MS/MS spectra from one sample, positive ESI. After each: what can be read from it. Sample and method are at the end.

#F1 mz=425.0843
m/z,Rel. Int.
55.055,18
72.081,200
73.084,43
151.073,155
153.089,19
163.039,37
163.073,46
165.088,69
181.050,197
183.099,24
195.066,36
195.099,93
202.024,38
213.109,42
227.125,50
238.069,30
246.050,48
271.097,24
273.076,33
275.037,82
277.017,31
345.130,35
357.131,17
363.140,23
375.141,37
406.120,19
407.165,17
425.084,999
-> The ion is C20H18NaO9+. This scan alone may not settle the call. RT 3.6 min.

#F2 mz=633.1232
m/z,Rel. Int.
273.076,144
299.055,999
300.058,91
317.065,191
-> Tentative composition C32H25O14+. This ion alone may not settle the call. RT 3.6 min.
Peaks:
- 317.065 C16H13O7+
- 299.055 C16H11O6+
- 273.076 C15H13O5+

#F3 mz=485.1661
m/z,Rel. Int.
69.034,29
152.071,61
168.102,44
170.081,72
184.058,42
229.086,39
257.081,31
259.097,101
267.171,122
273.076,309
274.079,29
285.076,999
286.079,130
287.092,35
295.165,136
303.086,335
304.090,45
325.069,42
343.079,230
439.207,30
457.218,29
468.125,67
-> By mass alone: 170.081 C8H12NO3+, 152.071 C8H10NO2+. RT 3.7 min.

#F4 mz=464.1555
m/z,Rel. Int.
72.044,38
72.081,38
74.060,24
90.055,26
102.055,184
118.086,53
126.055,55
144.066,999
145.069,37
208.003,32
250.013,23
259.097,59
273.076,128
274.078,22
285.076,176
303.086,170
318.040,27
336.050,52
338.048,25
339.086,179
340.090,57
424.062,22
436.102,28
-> Tentative composition C22H26NO10+. RT 3.7 min.
Peaks:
- 339.086 C19H15O6+
- 303.086 C16H15O6+
- 285.076 C16H13O5+
- 273.076 C15H13O5+
- 259.097 C15H15O4+
- 144.066 C6H10NO3+
- 126.055 C6H8NO2+
- 118.086 C5H12NO2+
- 102.055 C4H8NO2+

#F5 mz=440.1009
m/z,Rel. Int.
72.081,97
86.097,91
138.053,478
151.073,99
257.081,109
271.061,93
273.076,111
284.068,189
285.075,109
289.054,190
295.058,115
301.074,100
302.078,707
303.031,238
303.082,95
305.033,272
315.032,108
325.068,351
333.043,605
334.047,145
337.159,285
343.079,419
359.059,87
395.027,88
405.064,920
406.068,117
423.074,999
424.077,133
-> Tentative composition C19H22NO9S+. This ion alone may not settle the call. RT 3.8 min.
Peaks:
- 423.074 C19H19O9S+ loss of NH3
- 405.064 C19H17O8S+ loss of H2O + NH3
- 359.059 C18H15O6S+ loss of CH7NO3
- 333.043 C16H13O6S+
- 315.032 C16H11O5S+
- 305.033 C11H13O8S+
- 302.078 C16H14O6+•
- 301.074 C13H17O6S+
- 289.054 C15H13O4S+
- 284.068 C16H12O5+•
- 273.076 C15H13O5+
- 271.061 C15H11O5+
- 257.081 C15H13O4+

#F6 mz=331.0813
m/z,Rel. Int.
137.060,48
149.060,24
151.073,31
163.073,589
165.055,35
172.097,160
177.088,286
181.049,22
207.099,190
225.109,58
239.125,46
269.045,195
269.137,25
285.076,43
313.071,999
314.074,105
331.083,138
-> The ion is C17H15O7+. RT 3.8 min.

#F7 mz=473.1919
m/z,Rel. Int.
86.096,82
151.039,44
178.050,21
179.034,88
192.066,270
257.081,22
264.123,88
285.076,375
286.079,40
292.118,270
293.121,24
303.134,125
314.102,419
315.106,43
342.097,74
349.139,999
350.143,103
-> Tentative composition C24H29N2O8+. RT 3.8 min.
Peaks:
- 349.139 C17H21N2O6+
- 342.097 C18H16NO6+
- 314.102 C17H16NO5+
- 303.134 C16H19N2O4+
- 292.118 C15H18NO5+
- 285.076 C16H13O5+
- 264.123 C14H18NO4+
- 192.066 C10H10NO3+
- 179.034 C9H7O4+
- 151.039 C8H7O3+
- 86.096 C5H12N+

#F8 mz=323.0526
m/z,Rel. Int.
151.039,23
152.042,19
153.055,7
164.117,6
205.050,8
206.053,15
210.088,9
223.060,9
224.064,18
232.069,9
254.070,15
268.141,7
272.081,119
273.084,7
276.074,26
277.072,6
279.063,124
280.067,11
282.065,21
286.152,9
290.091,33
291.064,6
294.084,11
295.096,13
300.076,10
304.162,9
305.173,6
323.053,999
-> Tentative composition C16H12NaO6+. RT 3.9 min.

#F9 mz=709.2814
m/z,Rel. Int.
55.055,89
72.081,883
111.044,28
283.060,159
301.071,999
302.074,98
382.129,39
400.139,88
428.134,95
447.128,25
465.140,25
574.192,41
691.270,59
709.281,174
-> Ranked ion formulas (unconfirmed): C33H45N2O15+, score 0.35. By mass alone: 72.081 C4H10N+, 55.055 C4H7+. RT 4.0 min.

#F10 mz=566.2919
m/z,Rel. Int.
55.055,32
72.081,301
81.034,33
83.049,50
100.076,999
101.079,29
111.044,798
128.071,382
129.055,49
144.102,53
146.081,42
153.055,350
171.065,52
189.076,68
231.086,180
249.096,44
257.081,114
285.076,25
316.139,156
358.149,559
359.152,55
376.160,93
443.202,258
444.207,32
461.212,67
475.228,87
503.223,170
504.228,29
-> Ranked ion formulas (unconfirmed): C24H44N3O12+, score 0.88. If C24H44N3O12+: fragment formulas: 503.223 C22H35N2O11+, 475.228 C21H35N2O10+, 461.212 C20H33N2O10+, 376.160 C16H26NO9+, 358.149 C16H24NO8+, 316.139 C14H22NO7+, 257.081 C15H13O4+, 249.096 C10H17O7+, 231.086 C10H15O6+, 189.076 C8H13O5+, 171.065 C8H11O4+, 153.055 C8H9O3+, 146.081 C6H12NO3+, 144.102 C7H14NO2+, 129.055 C6H9O3+, 128.071 C6H10NO2+, 111.044 C6H7O2+, 100.076 C5H10NO+, 83.049 C5H7O+, 72.081 C4H10N+. RT 4.0 min.

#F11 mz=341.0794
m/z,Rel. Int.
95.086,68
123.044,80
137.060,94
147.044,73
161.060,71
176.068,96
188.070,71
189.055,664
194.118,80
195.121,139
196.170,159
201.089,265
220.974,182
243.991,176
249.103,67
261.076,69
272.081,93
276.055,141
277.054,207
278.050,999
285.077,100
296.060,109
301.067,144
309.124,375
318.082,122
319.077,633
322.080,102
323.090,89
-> By mass alone: 137.060 C8H9O2+, 123.044 C7H7O2+, 95.086 C7H11+. RT 4.0 min.

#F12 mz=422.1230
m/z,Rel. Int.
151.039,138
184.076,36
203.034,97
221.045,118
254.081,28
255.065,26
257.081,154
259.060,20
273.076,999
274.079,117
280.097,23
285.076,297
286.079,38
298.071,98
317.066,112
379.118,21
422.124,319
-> Ranked ion formulas (unconfirmed): C23H20NO7+, score 0.66; C15H24N3O9S+, score 0.32. If C23H20NO7+: assigned ions: 317.066 C16H13O7+, 298.071 C16H12NO5+, 285.076 C16H13O5+, 273.076 C15H13O5+, 257.081 C15H13O4+, 221.045 C11H9O5+, 203.034 C11H7O4+, 151.039 C8H7O3+. RT 4.0 min.

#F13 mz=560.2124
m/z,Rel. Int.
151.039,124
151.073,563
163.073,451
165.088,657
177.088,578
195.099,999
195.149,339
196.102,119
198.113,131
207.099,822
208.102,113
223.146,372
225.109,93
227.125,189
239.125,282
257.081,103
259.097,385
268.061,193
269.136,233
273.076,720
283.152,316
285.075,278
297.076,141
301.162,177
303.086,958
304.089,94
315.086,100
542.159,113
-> Not annotated. RT 4.0 min.

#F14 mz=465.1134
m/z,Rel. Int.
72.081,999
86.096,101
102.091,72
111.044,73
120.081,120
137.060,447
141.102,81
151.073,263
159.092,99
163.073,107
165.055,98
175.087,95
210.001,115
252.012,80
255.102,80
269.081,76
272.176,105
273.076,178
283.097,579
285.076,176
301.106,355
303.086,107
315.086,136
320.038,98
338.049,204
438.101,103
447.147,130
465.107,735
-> By mass alone: 159.092 C10H11N2+, 141.102 C7H13N2O+, 137.060 C8H9O2+, 120.081 C8H10N+, 111.044 C6H7O2+, 102.091 C5H12NO+, 86.096 C5H12N+, 72.081 C4H10N+. RT 4.1 min.

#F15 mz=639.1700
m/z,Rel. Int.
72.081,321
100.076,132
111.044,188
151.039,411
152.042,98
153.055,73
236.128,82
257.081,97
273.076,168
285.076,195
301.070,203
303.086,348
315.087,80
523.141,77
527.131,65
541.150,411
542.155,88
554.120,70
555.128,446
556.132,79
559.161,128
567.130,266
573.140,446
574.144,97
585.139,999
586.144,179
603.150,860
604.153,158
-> Losses from the precursor: 2 H2O to 603.150, 3 H2O to 585.139. By mass alone: 153.055 C8H9O3+, 111.044 C6H7O2+, 100.076 C5H10NO+, 72.081 C4H10N+. RT 4.1 min.

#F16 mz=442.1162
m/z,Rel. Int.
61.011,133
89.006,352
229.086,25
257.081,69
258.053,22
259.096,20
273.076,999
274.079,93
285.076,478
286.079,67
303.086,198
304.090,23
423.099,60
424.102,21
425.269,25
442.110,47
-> Likely formula C19H20O9S ([M+NH4]+, ion C19H24NO9S+). This ion alone may not settle the call. RT 4.1 min.
Peaks:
- 303.086 C16H15O6+
- 285.076 C16H13O5+
- 273.076 C15H13O5+
- 257.081 C15H13O4+
- 89.006 C3H5OS+
- 61.011 C2H5S+

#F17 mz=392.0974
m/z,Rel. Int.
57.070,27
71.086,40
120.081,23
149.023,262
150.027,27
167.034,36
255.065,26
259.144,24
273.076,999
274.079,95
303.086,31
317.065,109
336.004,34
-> Likely formula C18H14O9 ([M+NH4]+, ion C18H18NO9+). RT 4.2 min.
Peaks:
- 317.065 C16H13O7+ loss of C2H5NO2
- 273.076 C15H13O5+
- 149.023 C8H5O3+
- 71.086 C5H11+

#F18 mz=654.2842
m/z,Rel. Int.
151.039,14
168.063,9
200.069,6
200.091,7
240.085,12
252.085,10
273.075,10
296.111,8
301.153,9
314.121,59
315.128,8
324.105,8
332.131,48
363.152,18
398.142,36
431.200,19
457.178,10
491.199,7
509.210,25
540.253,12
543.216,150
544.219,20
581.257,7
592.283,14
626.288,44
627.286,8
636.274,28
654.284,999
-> Ranked ion formulas (unconfirmed): C34H44N3O8S+, score 0.41. Losses from the precursor: H2O to 636.274. RT 4.2 min.

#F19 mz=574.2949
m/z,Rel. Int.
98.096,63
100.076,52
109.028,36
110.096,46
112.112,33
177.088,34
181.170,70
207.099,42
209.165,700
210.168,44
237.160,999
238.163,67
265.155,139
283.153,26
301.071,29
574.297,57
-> By mass alone: 100.076 C5H10NO+, 98.096 C6H12N+. RT 4.2 min.

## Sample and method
Sample origin: Alternaria
Acquired on: Q Exactive
Preparation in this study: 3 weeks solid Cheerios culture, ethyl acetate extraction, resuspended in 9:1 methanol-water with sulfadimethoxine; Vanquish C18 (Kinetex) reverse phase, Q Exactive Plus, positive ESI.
Material: fungal culture extract
Method: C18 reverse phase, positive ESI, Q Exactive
Time: 3 weeks
Extract: ethyl acetate
Dataset: Chemical and Genetic Fungal Diversity
